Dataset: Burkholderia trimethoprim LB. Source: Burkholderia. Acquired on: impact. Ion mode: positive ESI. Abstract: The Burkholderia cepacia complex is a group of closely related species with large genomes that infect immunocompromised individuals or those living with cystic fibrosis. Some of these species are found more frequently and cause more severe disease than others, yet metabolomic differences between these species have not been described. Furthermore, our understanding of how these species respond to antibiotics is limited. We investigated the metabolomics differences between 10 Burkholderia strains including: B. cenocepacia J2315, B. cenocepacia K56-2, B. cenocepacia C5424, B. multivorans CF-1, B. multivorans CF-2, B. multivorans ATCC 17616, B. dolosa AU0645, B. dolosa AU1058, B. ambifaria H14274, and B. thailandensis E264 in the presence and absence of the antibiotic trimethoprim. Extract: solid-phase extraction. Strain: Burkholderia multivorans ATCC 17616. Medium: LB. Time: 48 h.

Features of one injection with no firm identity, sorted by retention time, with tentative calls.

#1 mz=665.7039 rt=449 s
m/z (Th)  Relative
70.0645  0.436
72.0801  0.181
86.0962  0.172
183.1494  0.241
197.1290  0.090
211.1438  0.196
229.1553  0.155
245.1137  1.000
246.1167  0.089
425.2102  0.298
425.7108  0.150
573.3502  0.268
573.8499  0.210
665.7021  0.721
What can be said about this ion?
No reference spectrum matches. Formula: undetermined. Low-mass fragments fit 86.0962 C5H12N+, 72.0801 C4H10N+, 70.0645 C4H8N+. Often a marker: 86.0962 (leucine or isoleucine immonium), 70.0645 (proline immonium); isomers are possible.

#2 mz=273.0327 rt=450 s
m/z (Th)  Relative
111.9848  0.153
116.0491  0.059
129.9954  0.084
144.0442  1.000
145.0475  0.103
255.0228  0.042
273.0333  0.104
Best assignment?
[M+H]+ of C13H8N2O3S, probably Indolokine A5, O=C(O)c1csc(C(=O)c2c[nH]c3ccccc23)n1. Likely class: Indoles and derivatives.
Annotated peaks: 273.0333: C13H9N2O3S+ precursor; 255.0228: C13H7N2O2S+ loss of H2O; 144.0442: C9H6NO+ from *C(=O)c1c[nH]c2ccccc12; 129.9954: C4H4NO2S+ from *c1nc(C(=O)O)cs1; 116.0491: C8H6N+ from *c1c[nH]c2ccccc12; 111.9848: C4H2NOS+ loss of C9H7NO2
Chance of each structure for C13H8N2O3S [M+H]+: Indolokine A5, O=C(O)c1csc(C(=O)c2c[nH]c3ccccc23)n1: 74%; 1H-indole-3-carbonyl 1,3-thiazole-4-carboxylate, O=C(OC(=O)c1c[nH]c2ccccc12)c1cscn1: 3%; something else: 23%

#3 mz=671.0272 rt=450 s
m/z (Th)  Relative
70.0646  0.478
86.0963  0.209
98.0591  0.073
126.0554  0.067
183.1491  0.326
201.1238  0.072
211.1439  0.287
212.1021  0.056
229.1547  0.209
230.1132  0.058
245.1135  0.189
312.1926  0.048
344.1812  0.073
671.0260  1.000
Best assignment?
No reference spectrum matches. Formula: undetermined. Low-mass fragments fit 86.0963 C5H12N+, 70.0646 C4H8N+. Often a marker: 86.0963 (leucine or isoleucine immonium), 70.0646 (proline immonium); isomers are possible.

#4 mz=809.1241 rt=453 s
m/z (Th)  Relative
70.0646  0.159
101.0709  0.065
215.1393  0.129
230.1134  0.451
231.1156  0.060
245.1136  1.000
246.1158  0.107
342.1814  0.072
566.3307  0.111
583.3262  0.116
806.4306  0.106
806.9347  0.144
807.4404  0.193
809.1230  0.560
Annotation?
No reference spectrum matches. Formula: undetermined. Low-mass fragments fit 101.0709 C4H9N2O+, 70.0646 C4H8N+. Often a marker: 70.0646 (proline immonium); isomers are possible.

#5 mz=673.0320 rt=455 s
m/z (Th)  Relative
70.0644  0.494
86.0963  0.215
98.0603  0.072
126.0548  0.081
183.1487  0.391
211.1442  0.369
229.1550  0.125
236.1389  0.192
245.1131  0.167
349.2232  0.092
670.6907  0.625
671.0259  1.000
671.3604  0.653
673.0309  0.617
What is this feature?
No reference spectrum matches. Formula: undetermined. Low-mass fragments fit 86.0963 C5H12N+, 70.0644 C4H8N+. Often a marker: 86.0963 (leucine or isoleucine immonium), 70.0644 (proline immonium); isomers are possible.

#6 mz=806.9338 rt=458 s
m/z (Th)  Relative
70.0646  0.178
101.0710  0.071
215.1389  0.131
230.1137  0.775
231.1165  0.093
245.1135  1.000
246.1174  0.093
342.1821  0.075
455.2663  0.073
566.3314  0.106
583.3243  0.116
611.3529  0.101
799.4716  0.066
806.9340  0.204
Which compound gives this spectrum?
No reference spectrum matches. Formula: undetermined. Low-mass fragments fit 101.0710 C4H9N2O+, 70.0646 C4H8N+. Often a marker: 70.0646 (proline immonium); isomers are possible.

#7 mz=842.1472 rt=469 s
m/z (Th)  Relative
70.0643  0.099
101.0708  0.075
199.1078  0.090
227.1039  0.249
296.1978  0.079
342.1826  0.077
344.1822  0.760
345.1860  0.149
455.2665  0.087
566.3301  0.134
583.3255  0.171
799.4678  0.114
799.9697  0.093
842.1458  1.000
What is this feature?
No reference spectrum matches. Formula: undetermined. Low-mass fragments fit 101.0708 C4H9N2O+, 70.0643 C4H8N+.

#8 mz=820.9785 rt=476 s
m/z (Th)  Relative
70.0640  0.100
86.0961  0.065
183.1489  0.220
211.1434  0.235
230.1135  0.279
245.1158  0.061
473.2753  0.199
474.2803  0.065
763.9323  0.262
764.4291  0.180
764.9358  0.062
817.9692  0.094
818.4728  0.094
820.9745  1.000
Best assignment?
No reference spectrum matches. Formula: undetermined. Low-mass fragments fit 86.0961 C5H12N+, 70.0640 C4H8N+. Often a marker: 86.0961 (leucine or isoleucine immonium), 70.0640 (proline immonium); isomers are possible.

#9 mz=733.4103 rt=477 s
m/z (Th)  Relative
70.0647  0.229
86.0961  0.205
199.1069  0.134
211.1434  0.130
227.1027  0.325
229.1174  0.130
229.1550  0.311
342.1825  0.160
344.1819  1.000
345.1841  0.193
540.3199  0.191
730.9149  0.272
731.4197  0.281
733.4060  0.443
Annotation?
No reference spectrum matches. Formula: undetermined. Low-mass fragments fit 86.0961 C5H12N+, 70.0647 C4H8N+. Often a marker: 86.0961 (leucine or isoleucine immonium), 70.0647 (proline immonium); isomers are possible.

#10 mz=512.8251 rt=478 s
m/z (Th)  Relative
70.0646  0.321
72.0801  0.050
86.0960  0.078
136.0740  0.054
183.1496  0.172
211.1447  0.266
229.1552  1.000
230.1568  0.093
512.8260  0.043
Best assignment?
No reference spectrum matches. Formula: undetermined. Low-mass fragments fit 86.0960 C5H12N+, 72.0801 C4H10N+, 70.0646 C4H8N+. Often a marker: 70.0646 (proline immonium); isomers are possible.

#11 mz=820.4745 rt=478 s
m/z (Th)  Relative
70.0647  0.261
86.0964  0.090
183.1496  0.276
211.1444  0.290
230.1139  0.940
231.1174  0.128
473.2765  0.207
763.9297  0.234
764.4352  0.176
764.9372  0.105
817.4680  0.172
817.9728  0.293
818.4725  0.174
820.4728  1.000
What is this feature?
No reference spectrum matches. Formula: undetermined. Low-mass fragments fit 86.0964 C5H12N+, 70.0647 C4H8N+. Often a marker: 70.0647 (proline immonium); isomers are possible.

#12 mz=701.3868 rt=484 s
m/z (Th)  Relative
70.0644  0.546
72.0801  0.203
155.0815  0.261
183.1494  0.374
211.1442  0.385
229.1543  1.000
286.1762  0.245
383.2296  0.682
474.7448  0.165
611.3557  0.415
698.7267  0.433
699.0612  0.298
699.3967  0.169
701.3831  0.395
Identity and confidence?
Tentative composition C35H53N6O9+.
Annotated peaks: 701.3831: C35H53N6O9+ precursor; 611.3557: C32H47N6O6+ loss of C3H6O3; 286.1762: C13H24N3O4+; 229.1543: C11H21N2O3+; 155.0815: C7H11N2O2+; 72.0801: C4H10N+; 70.0644: C4H8N+

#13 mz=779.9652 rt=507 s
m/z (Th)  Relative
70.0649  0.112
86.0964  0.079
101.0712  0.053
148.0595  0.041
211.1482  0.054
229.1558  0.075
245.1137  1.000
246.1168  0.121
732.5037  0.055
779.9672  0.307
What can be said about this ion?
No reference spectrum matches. Formula: undetermined. Low-mass fragments fit 101.0712 C4H9N2O+, 86.0964 C5H12N+, 70.0649 C4H8N+.

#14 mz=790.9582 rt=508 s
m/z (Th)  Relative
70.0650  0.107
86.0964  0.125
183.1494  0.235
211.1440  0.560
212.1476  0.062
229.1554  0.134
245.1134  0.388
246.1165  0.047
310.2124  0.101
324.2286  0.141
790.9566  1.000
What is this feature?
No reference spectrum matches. Formula: undetermined. Low-mass fragments fit 86.0964 C5H12N+, 70.0650 C4H8N+. Often a marker: 86.0964 (leucine or isoleucine immonium), 70.0650 (proline immonium); isomers are possible.

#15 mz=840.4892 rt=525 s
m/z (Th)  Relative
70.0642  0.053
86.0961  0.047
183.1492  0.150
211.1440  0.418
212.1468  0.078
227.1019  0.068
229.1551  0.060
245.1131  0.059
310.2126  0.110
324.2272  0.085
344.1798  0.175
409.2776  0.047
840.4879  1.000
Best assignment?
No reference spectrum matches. Formula: undetermined. Low-mass fragments fit 86.0961 C5H12N+, 70.0642 C4H8N+.

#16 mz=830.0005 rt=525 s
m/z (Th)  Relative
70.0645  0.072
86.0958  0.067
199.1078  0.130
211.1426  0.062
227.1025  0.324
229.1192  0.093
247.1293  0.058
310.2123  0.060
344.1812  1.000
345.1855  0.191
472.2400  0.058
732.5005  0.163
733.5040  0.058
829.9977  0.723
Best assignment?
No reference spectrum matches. Formula: undetermined. Low-mass fragments fit 86.0958 C5H12N+, 70.0645 C4H8N+.

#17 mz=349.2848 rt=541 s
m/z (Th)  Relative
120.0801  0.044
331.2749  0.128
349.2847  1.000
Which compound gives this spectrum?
C21H37N2O2+; most likely C21H36N2O2 as [M+H]+. No structure assigned.
Annotated peaks: 349.2847: C21H37N2O2+ precursor; 331.2749: C21H35N2O+ loss of H2O

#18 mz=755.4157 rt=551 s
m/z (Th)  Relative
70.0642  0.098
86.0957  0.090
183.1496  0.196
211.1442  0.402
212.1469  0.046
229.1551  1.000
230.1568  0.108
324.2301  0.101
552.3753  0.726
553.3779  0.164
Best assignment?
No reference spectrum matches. Formula: undetermined. Low-mass fragments fit 86.0957 C5H12N+, 70.0642 C4H8N+.

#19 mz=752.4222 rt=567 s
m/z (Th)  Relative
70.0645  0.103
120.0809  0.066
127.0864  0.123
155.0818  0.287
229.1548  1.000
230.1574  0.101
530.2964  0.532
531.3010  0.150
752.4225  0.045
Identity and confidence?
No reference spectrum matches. Formula: undetermined. Low-mass fragments fit 70.0645 C4H8N+.

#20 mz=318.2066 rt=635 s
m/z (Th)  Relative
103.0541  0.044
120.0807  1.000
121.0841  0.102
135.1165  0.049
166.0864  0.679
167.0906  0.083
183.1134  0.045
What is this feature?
Composition C19H28NO3+; not identified further. Likely class: Carboxylic acids and derivatives. This scan alone may not settle the call.
Annotated peaks: 166.0864: C9H12NO2+ loss of C10H16O; 135.1165: C10H15+ loss of C9H13NO3; 103.0541: C8H7+

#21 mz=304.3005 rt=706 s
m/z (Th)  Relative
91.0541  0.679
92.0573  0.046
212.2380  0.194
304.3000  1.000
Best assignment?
[M]+ of C21H38N; a weak lead is Benzododecinium, CCCCCCCCCCCC[N+](C)(C)Cc1ccccc1 or something close to it. Likely class: Benzene and substituted derivatives.
Annotated peaks: 304.3000: C21H38N+ precursor; 212.2380: C14H30N+ loss of C7H8; 91.0541: C7H7+
Chance of each structure for C21H38N [M]+: Benzododecinium, CCCCCCCCCCCC[N+](C)(C)Cc1ccccc1: 64%; something else: 36%

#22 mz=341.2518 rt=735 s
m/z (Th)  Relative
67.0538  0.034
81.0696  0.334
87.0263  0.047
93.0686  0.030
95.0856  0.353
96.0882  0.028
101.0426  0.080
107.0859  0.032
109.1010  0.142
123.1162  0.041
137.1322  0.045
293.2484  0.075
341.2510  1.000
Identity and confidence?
Tentative composition C20H37O2S+.
Annotated peaks: 341.2510: C20H37O2S+ precursor; 293.2484: C19H33O2+ loss of CH4S; 137.1322: C10H17+; 123.1162: C9H15+; 109.1010: C8H13+; 107.0859: C8H11+; 101.0426: C5H9S+; 95.0856: C7H11+; 93.0686: C7H9+; 87.0263: C4H7S+; 81.0696: C6H9+; 67.0538: C5H7+

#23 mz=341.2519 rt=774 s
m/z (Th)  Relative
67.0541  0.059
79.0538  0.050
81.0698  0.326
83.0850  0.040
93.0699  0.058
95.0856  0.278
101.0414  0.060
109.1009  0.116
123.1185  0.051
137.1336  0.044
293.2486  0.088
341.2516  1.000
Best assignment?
Tentative composition C20H37O2S+.
Annotated peaks: 341.2516: C20H37O2S+ precursor; 293.2486: C19H33O2+ loss of CH4S; 137.1336: C10H17+; 109.1009: C8H13+; 101.0414: C5H9S+; 95.0856: C7H11+; 93.0699: C7H9+; 83.0850: C6H11+; 81.0698: C6H9+; 79.0538: C6H7+; 67.0541: C5H7+

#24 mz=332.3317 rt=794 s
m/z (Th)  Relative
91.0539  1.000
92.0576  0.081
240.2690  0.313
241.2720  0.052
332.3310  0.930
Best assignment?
Likely Benzyl-dimethyl-tetradecylammonium, CCCCCCCCCCCCCC[N+](C)(C)Cc1ccccc1 or a close isomer (C23H42N, [M]+). Likely class: Benzene and substituted derivatives.
Annotated peaks: 332.3310: C23H42N+ precursor; 240.2690: C16H34N+ loss of C7H8; 91.0539: C7H7+
Chance of each structure for C23H42N [M]+: Benzyl-dimethyl-tetradecylammonium, CCCCCCCCCCCCCC[N+](C)(C)Cc1ccccc1: 77%; something else: 23%

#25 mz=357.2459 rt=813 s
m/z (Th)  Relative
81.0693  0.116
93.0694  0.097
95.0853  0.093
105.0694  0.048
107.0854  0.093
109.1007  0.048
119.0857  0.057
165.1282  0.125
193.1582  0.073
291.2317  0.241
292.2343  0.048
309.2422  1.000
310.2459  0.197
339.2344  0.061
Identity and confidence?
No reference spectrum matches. Tentative formulas, best first: C20H37O3S+ (score 0.43, explains 89%). Neutral losses: CH4S to 309.2422. Low-mass fragments fit 119.0857 C9H11+, 107.0854 C8H11+.
